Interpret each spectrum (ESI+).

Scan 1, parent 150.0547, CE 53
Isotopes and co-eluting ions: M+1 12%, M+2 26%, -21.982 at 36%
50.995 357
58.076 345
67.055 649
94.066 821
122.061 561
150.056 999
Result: Likely formula C8H7NO2 ([M+H]+, ion C8H8NO2+). RT = 5.3 min.
Peak assignments: 67.055 C5H7+ (loss of C3HNO2) | 94.066 C6H8N+ (loss of C2O2) | 122.061 C7H8NO+ (loss of CO) | 150.056 precursor
Candidates, with the chance of each: 4,7-dihydro-3H-indole-5,6-dione, O=C1CC2=C(CC1=O)N=CC2 as [M+H]+ 0.11 | Pyridoxal, Cc1ncc(CO)c(C=O)c1O as [M+H-H2O]+ 0.06 | 4-methylfuro[2,3-b]pyridin-2-ol, Cc1ccnc2oc(O)cc12 as [M+H]+ 0.05 | 4-Hydroxymandelonitrile, N#CC(O)c1ccc(O)cc1 as [M+H]+ 0.04 | none of these 0.74

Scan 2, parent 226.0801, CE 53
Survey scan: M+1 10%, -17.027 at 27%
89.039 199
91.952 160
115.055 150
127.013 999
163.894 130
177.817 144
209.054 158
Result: Composition C12H15ClNO+; not identified further. What was isolated is the M+2 isotope of that ion. RT = 5.3 min

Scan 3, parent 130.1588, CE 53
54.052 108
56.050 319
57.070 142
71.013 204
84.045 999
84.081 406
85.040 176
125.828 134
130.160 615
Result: Best ion formula, uncertain: C8H20N+. Some main peaks are unassigned, so the spectrum may be mixed. The spectrum may be mixed. RT = 5.3 min

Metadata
Sample origin: Rattus norvegicus
Acquired on: Thermo Q Exactive Orbitrap
Health: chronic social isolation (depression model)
Material: serum
Time: 3 weeks treatment
Treatment: vehicle (saline)
Run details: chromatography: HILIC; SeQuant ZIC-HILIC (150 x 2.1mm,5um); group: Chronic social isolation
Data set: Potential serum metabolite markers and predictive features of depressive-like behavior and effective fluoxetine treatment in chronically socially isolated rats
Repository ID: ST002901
